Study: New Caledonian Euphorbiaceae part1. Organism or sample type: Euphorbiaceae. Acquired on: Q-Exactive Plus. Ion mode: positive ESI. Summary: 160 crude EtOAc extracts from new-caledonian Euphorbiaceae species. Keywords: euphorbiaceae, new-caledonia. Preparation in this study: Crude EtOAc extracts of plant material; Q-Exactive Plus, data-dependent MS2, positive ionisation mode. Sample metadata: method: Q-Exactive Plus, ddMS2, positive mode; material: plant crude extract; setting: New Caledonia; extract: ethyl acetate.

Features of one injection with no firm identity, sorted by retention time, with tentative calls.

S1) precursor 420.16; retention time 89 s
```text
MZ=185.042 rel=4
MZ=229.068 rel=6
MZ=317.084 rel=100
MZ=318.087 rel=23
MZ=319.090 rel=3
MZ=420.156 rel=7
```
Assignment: Not annotated.

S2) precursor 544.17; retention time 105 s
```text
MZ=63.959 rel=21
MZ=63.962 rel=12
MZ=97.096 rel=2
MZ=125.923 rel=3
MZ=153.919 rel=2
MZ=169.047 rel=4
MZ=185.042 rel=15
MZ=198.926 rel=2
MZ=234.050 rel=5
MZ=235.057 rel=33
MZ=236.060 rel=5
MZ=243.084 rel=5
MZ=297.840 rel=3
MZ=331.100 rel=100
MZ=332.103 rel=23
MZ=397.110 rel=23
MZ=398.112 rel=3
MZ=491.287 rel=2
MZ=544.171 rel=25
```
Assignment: Ion formula probably C22H32NaO14+. The selected precursor is its M+1 isotope peak. (p = 0.75)

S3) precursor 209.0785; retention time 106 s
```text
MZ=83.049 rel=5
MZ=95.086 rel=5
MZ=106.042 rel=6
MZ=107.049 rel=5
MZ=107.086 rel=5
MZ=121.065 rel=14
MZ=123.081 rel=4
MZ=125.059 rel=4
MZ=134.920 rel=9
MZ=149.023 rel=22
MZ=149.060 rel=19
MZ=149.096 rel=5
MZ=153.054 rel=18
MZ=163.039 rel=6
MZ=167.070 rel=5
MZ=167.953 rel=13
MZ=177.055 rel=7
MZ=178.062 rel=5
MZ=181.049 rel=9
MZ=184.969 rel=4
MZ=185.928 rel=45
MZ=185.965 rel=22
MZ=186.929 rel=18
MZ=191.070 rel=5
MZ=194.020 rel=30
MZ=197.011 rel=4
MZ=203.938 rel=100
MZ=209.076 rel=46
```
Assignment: Low-mass fragments fit 95.086 C7H11+, 83.049 C5H7O+.

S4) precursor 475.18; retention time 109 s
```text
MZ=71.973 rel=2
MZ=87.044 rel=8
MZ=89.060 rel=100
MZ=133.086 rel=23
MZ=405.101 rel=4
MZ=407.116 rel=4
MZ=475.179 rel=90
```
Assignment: Low-mass fragments fit 133.086 C6H13O3+, 89.060 C4H9O2+, 87.044 C4H7O2+.

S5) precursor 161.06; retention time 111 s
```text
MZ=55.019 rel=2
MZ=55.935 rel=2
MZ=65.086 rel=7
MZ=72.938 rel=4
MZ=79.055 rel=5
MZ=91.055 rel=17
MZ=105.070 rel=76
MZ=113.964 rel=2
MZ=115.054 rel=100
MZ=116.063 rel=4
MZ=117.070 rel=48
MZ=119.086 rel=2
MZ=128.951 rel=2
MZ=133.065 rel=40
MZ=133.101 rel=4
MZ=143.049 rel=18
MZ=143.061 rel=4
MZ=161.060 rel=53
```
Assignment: Low-mass fragments fit 117.070 C9H9+, 115.054 C9H7+, 105.070 C8H9+.

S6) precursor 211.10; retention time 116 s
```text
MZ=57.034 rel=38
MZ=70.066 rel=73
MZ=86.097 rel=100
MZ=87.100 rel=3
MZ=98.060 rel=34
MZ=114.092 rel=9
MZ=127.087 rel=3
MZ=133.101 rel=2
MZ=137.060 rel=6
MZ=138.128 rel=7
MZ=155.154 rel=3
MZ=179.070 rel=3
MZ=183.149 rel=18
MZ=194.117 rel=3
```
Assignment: Low-mass fragments fit 70.066 C4H8N+.

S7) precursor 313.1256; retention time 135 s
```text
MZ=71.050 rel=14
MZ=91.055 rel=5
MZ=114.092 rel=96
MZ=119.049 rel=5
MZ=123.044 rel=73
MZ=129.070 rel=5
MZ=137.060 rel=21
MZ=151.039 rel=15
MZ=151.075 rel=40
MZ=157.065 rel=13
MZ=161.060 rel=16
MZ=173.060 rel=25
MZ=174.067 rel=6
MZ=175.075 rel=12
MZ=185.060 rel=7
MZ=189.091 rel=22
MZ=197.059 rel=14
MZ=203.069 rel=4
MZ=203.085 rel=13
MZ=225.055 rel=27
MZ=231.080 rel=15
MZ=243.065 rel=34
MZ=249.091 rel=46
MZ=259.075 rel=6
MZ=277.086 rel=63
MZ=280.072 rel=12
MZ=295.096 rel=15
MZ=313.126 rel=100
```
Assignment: Low-mass fragments fit 123.044 C7H7O2+, 114.092 C6H12NO+, 71.050 C4H7O+.

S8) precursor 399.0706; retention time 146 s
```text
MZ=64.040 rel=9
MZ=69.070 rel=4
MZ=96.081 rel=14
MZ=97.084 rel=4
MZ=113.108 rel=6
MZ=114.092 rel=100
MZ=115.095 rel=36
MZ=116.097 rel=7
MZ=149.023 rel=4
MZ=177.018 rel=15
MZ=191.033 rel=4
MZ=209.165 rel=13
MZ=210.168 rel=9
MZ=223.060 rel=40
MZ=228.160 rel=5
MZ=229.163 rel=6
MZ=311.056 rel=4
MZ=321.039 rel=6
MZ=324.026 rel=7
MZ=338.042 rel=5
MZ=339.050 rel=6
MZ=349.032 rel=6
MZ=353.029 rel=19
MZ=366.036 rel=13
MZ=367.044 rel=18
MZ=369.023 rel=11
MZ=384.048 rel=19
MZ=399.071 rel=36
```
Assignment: Low-mass fragments fit 114.092 C6H12NO+, 113.108 C6H13N2+, 96.081 C6H10N+.

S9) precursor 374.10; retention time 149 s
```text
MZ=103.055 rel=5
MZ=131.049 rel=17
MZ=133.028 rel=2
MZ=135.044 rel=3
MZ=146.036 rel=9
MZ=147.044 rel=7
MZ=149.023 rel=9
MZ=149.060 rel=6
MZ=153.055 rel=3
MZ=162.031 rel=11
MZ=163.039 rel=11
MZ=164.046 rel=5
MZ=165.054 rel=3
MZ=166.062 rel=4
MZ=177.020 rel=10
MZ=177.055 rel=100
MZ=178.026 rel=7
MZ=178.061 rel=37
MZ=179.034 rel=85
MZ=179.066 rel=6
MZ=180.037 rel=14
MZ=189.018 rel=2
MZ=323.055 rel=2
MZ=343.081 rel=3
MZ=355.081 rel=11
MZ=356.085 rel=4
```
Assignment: Low-mass fragments fit 103.055 C8H7+.

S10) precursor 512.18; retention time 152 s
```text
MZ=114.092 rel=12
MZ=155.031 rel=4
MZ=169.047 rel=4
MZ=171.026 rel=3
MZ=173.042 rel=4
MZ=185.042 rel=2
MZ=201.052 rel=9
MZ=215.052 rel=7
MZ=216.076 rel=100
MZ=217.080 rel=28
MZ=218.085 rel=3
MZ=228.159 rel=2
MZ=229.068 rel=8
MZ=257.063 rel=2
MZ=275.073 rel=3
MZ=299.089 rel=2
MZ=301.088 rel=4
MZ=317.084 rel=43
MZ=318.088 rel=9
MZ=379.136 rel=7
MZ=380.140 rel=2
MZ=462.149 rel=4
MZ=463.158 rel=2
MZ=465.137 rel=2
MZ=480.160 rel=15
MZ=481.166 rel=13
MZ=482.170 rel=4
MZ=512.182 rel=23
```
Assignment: C22H32NaO12+; most likely C22H32O12 as [M+Na]+. No structure assigned. The selected precursor is its M+1 isotope peak. (p = 0.71)

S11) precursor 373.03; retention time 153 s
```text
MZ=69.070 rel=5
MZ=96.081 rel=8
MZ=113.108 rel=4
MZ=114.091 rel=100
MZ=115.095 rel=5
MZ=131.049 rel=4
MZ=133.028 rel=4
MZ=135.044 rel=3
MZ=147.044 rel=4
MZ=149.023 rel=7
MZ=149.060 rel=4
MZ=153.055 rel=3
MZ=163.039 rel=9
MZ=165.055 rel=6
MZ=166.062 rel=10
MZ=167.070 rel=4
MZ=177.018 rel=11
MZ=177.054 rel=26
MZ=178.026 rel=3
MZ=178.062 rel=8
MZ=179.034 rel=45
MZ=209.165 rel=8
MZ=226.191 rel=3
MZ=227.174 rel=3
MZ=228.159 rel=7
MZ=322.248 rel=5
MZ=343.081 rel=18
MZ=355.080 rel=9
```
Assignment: Probably not a sample metabolite as such: calcium adduct ion, CaC16H15NO5S+. (p = 0.58)

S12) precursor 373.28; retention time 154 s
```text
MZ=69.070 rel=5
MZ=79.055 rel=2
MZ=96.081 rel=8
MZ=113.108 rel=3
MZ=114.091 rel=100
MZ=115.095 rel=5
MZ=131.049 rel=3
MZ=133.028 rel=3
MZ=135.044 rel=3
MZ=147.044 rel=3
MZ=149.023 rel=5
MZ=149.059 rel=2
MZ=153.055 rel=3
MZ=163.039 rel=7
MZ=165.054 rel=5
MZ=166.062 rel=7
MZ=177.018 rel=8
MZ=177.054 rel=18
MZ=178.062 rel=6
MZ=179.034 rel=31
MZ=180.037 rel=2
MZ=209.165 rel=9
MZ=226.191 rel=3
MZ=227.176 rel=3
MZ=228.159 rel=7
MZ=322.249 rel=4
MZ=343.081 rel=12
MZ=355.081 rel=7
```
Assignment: Low-mass fragments fit 114.091 C6H12NO+, 96.081 C6H10N+.

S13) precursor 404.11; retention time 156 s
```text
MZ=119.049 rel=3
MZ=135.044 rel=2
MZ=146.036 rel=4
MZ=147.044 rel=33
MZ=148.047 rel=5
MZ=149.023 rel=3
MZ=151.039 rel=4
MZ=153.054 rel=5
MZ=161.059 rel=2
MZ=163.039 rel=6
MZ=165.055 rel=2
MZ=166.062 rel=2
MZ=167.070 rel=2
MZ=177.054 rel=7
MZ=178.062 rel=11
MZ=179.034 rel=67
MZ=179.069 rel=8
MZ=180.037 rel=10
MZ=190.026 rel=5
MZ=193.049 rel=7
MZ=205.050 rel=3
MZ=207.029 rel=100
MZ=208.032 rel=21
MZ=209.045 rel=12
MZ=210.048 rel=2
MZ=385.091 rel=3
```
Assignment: Probably not a sample metabolite as such: calcium adduct ion, CaC11H27N3O8Cl+. (p = 0.57)

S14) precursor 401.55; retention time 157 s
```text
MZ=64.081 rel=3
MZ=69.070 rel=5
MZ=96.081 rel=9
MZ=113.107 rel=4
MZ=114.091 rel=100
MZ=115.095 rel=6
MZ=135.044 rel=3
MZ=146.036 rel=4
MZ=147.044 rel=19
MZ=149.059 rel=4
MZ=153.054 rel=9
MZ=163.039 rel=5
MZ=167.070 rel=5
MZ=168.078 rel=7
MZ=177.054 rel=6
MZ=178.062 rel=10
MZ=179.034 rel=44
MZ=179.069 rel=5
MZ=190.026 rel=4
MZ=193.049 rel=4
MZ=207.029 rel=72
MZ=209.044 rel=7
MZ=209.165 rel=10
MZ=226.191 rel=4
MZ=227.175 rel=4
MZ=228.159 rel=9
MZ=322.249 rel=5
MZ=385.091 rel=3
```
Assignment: Low-mass fragments fit 114.091 C6H12NO+, 96.081 C6H10N+.

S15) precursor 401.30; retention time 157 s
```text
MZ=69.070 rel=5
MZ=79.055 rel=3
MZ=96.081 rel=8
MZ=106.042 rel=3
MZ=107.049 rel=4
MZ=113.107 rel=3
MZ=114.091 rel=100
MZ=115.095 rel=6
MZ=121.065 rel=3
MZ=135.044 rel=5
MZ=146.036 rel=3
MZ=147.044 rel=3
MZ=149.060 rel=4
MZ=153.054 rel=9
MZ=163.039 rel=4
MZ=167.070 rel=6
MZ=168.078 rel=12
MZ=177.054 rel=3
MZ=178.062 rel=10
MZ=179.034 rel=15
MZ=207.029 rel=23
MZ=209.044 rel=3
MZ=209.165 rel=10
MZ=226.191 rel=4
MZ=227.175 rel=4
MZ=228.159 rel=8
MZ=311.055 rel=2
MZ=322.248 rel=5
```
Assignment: Low-mass fragments fit 114.091 C6H12NO+, 96.081 C6H10N+, 69.070 C5H9+.

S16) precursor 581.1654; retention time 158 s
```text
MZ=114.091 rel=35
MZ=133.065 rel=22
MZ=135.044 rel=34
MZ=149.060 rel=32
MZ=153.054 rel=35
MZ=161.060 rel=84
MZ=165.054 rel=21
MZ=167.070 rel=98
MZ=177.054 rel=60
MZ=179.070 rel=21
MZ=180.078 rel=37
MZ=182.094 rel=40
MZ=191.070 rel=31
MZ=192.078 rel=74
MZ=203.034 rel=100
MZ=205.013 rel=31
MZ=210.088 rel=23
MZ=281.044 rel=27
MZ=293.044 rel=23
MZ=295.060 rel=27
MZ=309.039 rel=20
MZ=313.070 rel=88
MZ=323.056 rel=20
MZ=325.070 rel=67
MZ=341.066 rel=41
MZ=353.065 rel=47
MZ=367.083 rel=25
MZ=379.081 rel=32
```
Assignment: Low-mass fragments fit 114.091 C6H12NO+.

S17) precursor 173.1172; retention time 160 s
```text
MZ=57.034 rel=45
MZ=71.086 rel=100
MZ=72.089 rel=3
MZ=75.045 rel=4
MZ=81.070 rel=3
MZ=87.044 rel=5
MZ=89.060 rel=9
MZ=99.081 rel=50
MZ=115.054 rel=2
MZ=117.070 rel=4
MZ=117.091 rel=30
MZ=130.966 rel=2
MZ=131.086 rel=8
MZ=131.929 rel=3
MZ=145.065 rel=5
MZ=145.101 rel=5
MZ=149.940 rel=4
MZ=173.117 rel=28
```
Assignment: Low-mass fragments fit 99.081 C6H11O+, 71.086 C5H11+, 57.034 C3H5O+.

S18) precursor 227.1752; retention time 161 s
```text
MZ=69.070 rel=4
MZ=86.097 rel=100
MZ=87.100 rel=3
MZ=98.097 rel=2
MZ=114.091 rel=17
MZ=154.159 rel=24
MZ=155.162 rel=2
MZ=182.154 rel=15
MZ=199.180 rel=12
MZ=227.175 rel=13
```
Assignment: Low-mass fragments fit 154.159 C10H20N+, 114.091 C6H12NO+, 86.097 C5H12N+.

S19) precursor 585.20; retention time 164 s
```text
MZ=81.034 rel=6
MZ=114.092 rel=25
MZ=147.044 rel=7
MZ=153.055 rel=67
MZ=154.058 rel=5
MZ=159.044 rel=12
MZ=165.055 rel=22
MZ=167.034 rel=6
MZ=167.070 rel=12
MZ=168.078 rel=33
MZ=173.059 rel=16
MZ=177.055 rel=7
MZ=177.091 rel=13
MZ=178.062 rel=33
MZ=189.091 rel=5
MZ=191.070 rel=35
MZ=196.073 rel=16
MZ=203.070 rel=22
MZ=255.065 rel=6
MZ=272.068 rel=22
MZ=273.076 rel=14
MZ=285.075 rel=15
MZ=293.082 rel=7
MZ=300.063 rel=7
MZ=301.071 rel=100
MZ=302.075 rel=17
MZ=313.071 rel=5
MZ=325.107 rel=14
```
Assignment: Low-mass fragments fit 114.092 C6H12NO+, 81.034 C5H5O+.
